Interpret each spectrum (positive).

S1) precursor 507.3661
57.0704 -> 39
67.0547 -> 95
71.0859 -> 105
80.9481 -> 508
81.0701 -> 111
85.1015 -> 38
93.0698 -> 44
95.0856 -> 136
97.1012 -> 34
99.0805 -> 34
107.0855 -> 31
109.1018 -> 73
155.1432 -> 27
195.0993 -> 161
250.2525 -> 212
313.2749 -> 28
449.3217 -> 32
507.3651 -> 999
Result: Ion formula C28H52NaO6+; adduct and structure open. A better scan would help confirm this. Elutes at 9.2 min.

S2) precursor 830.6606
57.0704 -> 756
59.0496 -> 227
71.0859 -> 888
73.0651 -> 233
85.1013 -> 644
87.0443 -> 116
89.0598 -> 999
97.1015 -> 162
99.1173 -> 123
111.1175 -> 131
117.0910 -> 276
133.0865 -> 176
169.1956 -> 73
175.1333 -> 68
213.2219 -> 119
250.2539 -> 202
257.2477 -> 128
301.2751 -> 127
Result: Best ion formula, uncertain: C43H92NO13+. Elutes at 9.3 min.
Peaks:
  57.0704 C4H9+
  59.0496 C3H7O+
  71.0859 C5H11+
  73.0651 C4H9O+
  85.1013 C6H13+
  87.0443 C4H7O2+
  89.0598 C4H9O2+
  97.1015 C7H13+
  99.1173 C7H15+
  111.1175 C8H15+
  117.0910 C6H13O2+
  133.0865 C6H13O3+
  169.1956 C12H25+
  175.1333 C9H19O3+
  213.2219 C14H29O+
  250.2539 C17H32N+
  257.2477 C16H33O2+
  301.2751 C18H37O3+

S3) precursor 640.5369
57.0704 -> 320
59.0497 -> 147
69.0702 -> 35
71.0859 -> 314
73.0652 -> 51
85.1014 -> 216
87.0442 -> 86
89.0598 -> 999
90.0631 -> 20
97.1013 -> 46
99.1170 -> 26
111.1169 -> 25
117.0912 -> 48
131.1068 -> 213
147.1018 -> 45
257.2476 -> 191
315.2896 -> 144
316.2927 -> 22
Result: C34H74NO9+; most likely C34H70O9 as [M+NH4]+. No structure assigned. Elutes at 9.3 min.
Peaks:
  57.0704 C4H9+
  59.0497 C3H7O+
  71.0859 C5H11+
  73.0652 C4H9O+
  85.1014 C6H13+
  87.0442 C4H7O2+
  97.1013 C7H13+
  117.0912 C6H13O2+
  131.1068 C7H15O2+
  147.1018 C7H15O3+
  257.2476 C16H33O2+
  315.2896 C19H39O3+
Structure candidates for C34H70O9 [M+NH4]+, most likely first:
  CCCCCCCCCCCCOCC(C)OCC(C)OCC(C)OCC(C)OCC(C)OCC(C)OCCOCCO, p=0.24
  CCCCCCCCCCCCCOCC(C)OCC(C)OCC(C)OCC(C)OCC(C)OCCOCCOCCO, p=0.04
  other, p=0.72

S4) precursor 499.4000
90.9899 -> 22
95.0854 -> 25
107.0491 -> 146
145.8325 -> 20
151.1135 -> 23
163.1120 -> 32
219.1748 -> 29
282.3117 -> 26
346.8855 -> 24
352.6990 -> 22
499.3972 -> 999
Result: Fragments with one fitting formula: 163.1120 C11H15O+, 107.0491 C7H7O+, 95.0854 C7H11+. Ranked ion formulas (unconfirmed): C29H55O6+ 0.40. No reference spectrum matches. Elutes at 9.3 min.

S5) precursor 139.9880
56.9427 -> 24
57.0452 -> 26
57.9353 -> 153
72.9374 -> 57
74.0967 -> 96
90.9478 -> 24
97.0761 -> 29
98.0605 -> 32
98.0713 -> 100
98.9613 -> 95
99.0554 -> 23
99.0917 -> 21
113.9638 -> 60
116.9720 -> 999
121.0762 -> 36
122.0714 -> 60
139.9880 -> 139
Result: Likely nickel adduct ion: NiC4H6N2+. Elutes at 9.3 min.

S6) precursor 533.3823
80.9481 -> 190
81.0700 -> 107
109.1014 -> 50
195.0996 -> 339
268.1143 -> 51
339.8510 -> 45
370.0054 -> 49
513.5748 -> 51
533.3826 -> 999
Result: Fragments with one fitting formula: 109.1014 C8H13+, 81.0700 C6H9+. Formula: undetermined. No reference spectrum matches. Elutes at 9.3 min.

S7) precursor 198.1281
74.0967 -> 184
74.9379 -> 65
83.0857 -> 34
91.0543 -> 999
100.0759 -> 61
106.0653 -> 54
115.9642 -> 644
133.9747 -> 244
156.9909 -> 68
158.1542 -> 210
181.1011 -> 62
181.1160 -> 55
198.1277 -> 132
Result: Ion formula C14H16N+; adduct and structure open. Elutes at 9.3 min.

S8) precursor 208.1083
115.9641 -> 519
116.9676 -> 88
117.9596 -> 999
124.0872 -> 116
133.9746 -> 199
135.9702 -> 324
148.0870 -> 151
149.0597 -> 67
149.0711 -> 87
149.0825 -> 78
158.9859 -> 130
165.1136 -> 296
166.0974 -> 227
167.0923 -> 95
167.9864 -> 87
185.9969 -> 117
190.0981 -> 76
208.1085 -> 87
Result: Ion formula C10H14N3O2+; adduct and structure open. This ion alone may not settle the call. Much of the strong signal is not assigned to this ion. Elutes at 9.3 min.

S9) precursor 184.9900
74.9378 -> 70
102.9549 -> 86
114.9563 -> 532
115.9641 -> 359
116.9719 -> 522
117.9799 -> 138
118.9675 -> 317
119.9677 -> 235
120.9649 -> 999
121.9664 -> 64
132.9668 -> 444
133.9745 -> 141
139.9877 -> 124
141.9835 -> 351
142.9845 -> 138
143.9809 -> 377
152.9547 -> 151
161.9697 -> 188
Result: Likely inorganic or metal-containing ion. Elutes at 9.3 min.

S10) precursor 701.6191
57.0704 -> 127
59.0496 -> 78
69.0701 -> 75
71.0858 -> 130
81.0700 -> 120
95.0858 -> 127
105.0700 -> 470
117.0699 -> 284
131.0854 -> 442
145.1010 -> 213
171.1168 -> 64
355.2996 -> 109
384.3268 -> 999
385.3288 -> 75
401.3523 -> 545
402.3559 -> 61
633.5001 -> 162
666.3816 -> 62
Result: Best ion formula, uncertain: C44H81N2O4+. Elutes at 9.3 min.
Peaks:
  57.0704 C4H9+
  59.0496 C3H7O+
  69.0701 C5H9+
  71.0858 C5H11+
  81.0700 C6H9+
  95.0858 C7H11+
  105.0700 C8H9+
  117.0699 C9H9+
  131.0854 C10H11+
  145.1010 C11H13+
  171.1168 C13H15+
  355.2996 C25H39O+
  384.3268 C26H42NO+
  401.3523 C26H45N2O+
Structure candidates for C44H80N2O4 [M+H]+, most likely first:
  CCCCCCC(O)CCCCCCCCCCC(=O)NCc1cccc(CNC(=O)CCCCCCCCCCC(O)CCCCCC)c1, p=0.32
  CCCCCCC(O)CCCCCCCCCCC(=O)NCc1ccc(CNC(=O)CCCCCCCCCCC(O)CCCCCC)cc1, p=0.08
  CCC(O)CCCCCCCCCCCCCCC(=O)NCc1cccc(CNC(=O)CCCCCCCCCCCCCCC(O)CC)c1, p=0.03
  CCCC(O)CCCCCCCCCCCCCC(=O)NCc1cccc(CNC(=O)CCCCCCCCCCCCCC(O)CCC)c1, p=0.03
  other, p=0.54

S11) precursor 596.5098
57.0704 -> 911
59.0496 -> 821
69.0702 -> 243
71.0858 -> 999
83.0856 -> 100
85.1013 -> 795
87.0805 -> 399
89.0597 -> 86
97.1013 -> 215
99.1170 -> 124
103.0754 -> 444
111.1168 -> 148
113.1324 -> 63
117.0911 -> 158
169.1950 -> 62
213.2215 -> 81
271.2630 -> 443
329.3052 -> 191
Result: Tentatively CCCCCCCCCCCCCOCC(C)OCC(C)OCC(C)OCC(C)OCC(C)OCCOCCO or a related isomer (C32H66O8, [M+NH4]+). Elutes at 9.3 min.
Peaks:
  57.0704 C4H9+
  59.0496 C3H7O+
  69.0702 C5H9+
  71.0858 C5H11+
  83.0856 C6H11+
  85.1013 C6H13+
  87.0805 C5H11O+
  97.1013 C7H13+
  99.1170 C7H15+
  103.0754 C5H11O2+
  111.1168 C8H15+
  113.1324 C8H17+
  117.0911 C6H13O2+
  169.1950 C12H25+
  213.2215 C14H29O+
  271.2630 C17H35O2+
Structure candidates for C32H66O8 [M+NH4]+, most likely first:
  CCCCCCCCCCCCCOCC(C)OCC(C)OCC(C)OCC(C)OCC(C)OCCOCCO, p=0.25
  CCCCCCCCCCCCCCOCC(C)OCC(C)OCC(C)OCC(C)OCCOCCOCCO, p=0.03
  other, p=0.72

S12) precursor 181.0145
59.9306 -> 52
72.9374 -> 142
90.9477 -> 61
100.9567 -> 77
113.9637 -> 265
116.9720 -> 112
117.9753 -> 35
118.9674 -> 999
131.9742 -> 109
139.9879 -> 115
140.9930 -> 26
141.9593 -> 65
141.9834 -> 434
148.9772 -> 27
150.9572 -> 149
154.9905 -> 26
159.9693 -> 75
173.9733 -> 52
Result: Likely inorganic or metal-containing ion. Elutes at 9.4 min.

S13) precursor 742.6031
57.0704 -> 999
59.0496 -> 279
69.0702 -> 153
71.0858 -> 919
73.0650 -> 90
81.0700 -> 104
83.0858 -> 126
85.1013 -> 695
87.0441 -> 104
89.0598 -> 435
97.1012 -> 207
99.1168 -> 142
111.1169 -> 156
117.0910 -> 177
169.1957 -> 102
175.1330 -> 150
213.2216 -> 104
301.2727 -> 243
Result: C39H84NO11+; most likely C39H80O11 as [M+NH4]+. No structure assigned. Likely class: Organooxygen compounds. Elutes at 9.4 min.
Peaks:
  57.0704 C4H9+
  59.0496 C3H7O+
  69.0702 C5H9+
  71.0858 C5H11+
  73.0650 C4H9O+
  81.0700 C6H9+
  83.0858 C6H11+
  85.1013 C6H13+
  87.0441 C4H7O2+
  97.1012 C7H13+
  99.1168 C7H15+
  111.1169 C8H15+
  117.0910 C6H13O2+
  169.1957 C12H25+
  175.1330 C9H19O3+
  213.2216 C14H29O+
  301.2727 C18H37O3+
Structure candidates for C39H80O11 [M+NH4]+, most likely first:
  CCCCCCCCCCCCOCCOCCOCCOCCOCCOCCOCCOCCOCCOCCOCCCCCCC, p=0.05
  CCCCCCCCCCCCOCCOCCOCCOCC(C)OCC(C)OCC(C)OCC(C)OCC(C)OCC(C)OCC(C)O (in silico), p=0.05
  CCCCCCCCCCCCOCC(C)OCC(C)OCC(C)OCC(C)OCC(C)OCC(C)OCC(C)OCCOCCOCCO (in silico), p=0.03
  other, p=0.87

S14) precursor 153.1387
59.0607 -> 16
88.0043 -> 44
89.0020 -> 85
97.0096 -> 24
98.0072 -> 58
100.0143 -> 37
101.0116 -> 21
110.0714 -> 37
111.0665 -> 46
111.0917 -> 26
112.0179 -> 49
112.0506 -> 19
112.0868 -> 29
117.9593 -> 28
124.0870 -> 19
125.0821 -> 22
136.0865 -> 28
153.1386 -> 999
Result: Ion formula C9H17N2+; adduct and structure open. This ion alone may not settle the call. Elutes at 9.4 min.

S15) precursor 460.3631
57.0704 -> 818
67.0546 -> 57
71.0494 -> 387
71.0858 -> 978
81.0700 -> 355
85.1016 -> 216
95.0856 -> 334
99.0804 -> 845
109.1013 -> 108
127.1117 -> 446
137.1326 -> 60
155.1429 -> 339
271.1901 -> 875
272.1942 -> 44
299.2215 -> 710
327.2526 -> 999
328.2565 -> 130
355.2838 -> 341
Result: C25H50NO6+; most likely C25H46O6 as [M+NH4]+. No structure assigned. Elutes at 9.4 min.
Peaks:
  57.0704 C4H9+
  67.0546 C5H7+
  71.0494 C4H7O+
  71.0858 C5H11+
  81.0700 C6H9+
  85.1016 C6H13+
  95.0856 C7H11+
  99.0804 C6H11O+
  109.1013 C8H13+
  127.1117 C8H15O+
  137.1326 C10H17+
  155.1429 C10H19O+
  271.1901 C15H27O4+
  299.2215 C17H31O4+
  327.2526 C19H35O4+
  355.2838 C21H39O4+

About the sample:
Organism: Escherichia coli
Acquired on: Q Exactive
Preparation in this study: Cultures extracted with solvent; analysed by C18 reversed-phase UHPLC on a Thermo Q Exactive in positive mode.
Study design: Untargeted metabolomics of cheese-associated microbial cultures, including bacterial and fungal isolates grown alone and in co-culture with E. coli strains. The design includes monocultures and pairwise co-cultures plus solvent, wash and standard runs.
Method: C18 RP-UHPLC positive, Q Exactive
Dataset: cheese cultures - Jan 2018
Keywords: cheese, bacteria, fungi, untargeted
Accession: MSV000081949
